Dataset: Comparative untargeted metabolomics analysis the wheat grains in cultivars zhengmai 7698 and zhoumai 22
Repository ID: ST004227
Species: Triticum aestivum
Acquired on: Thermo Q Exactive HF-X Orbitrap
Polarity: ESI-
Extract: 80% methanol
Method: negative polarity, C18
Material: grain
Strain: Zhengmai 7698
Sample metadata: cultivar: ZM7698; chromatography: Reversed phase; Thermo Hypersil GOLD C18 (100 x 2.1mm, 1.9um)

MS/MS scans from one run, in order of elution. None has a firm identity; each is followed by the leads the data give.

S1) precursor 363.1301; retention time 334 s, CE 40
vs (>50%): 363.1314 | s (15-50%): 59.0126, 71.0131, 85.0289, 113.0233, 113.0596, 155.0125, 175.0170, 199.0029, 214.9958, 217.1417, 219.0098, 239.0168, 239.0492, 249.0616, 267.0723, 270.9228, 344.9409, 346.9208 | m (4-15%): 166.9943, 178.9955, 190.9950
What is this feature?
No confident formula. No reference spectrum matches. The spectrum may be mixed.

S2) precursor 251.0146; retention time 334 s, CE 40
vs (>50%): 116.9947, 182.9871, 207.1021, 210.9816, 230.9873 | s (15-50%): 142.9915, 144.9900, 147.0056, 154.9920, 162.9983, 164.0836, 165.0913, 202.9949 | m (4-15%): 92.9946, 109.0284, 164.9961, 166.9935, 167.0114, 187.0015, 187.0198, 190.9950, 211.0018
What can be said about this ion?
No confident formula. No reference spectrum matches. The spectrum may be mixed.

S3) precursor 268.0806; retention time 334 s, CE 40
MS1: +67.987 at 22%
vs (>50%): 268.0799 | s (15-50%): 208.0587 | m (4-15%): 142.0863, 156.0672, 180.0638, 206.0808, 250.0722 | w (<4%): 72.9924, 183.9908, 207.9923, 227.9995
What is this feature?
Composition C10H15NNaO6-; not identified further. Another ion of the same compound would help confirm this.

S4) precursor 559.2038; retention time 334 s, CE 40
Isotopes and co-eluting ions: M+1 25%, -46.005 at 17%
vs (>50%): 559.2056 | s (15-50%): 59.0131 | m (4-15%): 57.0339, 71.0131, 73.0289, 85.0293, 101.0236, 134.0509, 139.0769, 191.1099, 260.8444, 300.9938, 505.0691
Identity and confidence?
No confident formula. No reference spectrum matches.

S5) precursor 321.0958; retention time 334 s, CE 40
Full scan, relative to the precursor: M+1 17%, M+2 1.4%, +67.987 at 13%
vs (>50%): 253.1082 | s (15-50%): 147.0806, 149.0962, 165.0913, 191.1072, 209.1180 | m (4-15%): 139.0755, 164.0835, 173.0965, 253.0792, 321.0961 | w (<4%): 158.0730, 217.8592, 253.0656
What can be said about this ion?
Composition C14H18NaO7-; not identified further. Another ion of the same compound would help confirm this.

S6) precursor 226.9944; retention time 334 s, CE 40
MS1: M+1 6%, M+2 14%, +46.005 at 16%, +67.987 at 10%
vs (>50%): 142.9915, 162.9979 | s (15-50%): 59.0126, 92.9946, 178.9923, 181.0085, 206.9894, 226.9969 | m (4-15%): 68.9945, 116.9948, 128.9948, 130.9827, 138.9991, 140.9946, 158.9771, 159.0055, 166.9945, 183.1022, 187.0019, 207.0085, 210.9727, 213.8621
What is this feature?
Best ion formula, uncertain: C5H2F7O2-. This scan alone may not settle the call.
Annotated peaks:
  178.9923 C4HF6O- loss of CHFO
  162.9979 C4HF6- loss of CHFO2
  142.9915 C4F5- loss of CH2F2O2
  116.9948 C5F3-
  92.9946 C3F3-
  68.9945 CF3-

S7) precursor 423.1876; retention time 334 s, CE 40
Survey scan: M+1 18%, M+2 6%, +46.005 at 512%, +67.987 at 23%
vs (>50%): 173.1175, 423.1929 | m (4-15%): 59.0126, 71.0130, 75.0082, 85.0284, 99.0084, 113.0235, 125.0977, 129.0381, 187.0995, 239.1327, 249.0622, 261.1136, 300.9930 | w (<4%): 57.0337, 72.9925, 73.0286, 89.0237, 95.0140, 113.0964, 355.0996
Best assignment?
No confident formula. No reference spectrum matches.

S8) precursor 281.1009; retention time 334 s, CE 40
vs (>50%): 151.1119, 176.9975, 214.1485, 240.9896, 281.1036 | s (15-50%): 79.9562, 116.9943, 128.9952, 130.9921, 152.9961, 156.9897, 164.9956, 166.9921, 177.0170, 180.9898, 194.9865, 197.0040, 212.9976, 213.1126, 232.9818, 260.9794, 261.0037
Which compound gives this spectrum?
No confident formula. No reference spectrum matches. The spectrum may be mixed.

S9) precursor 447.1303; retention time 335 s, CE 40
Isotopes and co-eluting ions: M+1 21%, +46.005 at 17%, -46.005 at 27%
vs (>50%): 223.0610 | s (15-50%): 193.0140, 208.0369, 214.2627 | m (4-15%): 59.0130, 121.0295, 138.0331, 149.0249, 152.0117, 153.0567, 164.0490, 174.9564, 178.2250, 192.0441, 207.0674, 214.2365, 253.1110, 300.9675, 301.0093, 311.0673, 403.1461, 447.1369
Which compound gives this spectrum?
Best ion formula, uncertain: C22H23O10-. Another ion of the same compound would help confirm this.

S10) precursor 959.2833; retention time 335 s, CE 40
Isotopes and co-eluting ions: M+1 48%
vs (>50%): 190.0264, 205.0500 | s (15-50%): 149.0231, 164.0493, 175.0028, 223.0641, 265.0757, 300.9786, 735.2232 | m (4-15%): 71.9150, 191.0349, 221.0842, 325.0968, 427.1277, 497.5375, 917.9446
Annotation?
Tentatively COc1cc(C=CC(=O)OCC2OC(OC3(CO)OC(COC(=O)C=Cc4cc(OC)c(O)c(OC)c4)C(O)C3OC(=O)C=Cc3cc(OC)c(O)c(OC)c3)C(O)C(O)C2O)cc(OC)c1O or a related isomer (C45H52O23, [M-H]-).
Ranked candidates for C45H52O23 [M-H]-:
  COc1cc(C=CC(=O)OCC2OC(OC3(CO)OC(CO)C(OC(=O)C=Cc4cc(OC)c(O)c(OC)c4)C3OC(=O)C=Cc3cc(OC)c(O)c(OC)c3)C(O)C(O)C2O)cc(OC)c1O, p=12%
  COc1cc(C=CC(=O)OC2OC(COC3OC(CO)C(O)C(O)C3OC(=O)C=Cc3cc(OC)c(O)c(OC)c3)C(O)C(O)C2OC(=O)C=Cc2cc(OC)c(O)c(OC)c2)cc(OC)c1O, p=8%
  COc1cc(C=CC(=O)OCC2OC(OC3(CO)OC(COC(=O)C=Cc4cc(OC)c(O)c(OC)c4)C(O)C3OC(=O)C=Cc3cc(OC)c(O)c(OC)c3)C(O)C(O)C2O)cc(OC)c1O, p=6%
  not listed, p=74%
Annotated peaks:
  735.2232 C38H39O15-
  427.1277 C12H27O16-
  205.0500 C11H9O4-
  190.0264 C10H6O4-•
  149.0231 C8H5O3-

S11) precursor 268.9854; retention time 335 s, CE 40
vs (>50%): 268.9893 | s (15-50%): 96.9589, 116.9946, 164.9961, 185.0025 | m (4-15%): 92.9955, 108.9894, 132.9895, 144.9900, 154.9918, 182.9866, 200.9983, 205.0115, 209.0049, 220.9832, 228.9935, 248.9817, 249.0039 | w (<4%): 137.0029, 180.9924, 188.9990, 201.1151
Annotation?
No confident formula. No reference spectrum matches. The spectrum may be mixed.

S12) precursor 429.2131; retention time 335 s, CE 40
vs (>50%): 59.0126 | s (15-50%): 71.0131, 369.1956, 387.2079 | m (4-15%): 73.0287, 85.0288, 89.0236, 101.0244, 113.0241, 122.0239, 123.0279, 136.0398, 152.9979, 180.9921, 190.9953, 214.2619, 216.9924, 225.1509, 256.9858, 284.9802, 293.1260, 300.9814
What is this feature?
Best ion formula, uncertain: C21H33O9-. The spectrum may be mixed.
Annotated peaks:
  113.0241 C5H5O3-
  101.0244 C4H5O3-
  89.0236 C3H5O3-
  85.0288 C4H5O2-
  73.0287 C3H5O2-
  71.0131 C3H3O2-
  59.0126 C2H3O2-

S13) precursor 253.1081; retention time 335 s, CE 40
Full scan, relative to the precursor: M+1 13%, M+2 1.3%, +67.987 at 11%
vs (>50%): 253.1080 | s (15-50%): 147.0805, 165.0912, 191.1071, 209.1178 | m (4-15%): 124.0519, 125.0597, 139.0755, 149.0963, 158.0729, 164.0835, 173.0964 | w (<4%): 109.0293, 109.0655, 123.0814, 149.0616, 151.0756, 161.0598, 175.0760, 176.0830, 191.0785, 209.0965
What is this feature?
Neutral losses: CO2 to 209.1178. No confident formula. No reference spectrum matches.

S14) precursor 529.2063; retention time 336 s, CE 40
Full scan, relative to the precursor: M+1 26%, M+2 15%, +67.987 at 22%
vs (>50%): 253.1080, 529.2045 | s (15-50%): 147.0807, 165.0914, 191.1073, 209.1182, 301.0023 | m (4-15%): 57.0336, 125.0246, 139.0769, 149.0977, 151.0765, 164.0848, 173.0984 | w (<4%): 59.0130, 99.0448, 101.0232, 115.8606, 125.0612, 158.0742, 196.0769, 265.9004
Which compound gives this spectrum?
No confident formula. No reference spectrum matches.

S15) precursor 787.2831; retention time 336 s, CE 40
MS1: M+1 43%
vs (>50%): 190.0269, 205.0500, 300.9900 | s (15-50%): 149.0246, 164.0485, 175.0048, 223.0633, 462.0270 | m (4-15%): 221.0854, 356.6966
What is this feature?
C39H47O17-; most likely C39H48O17 as [M-H]-. No structure assigned.
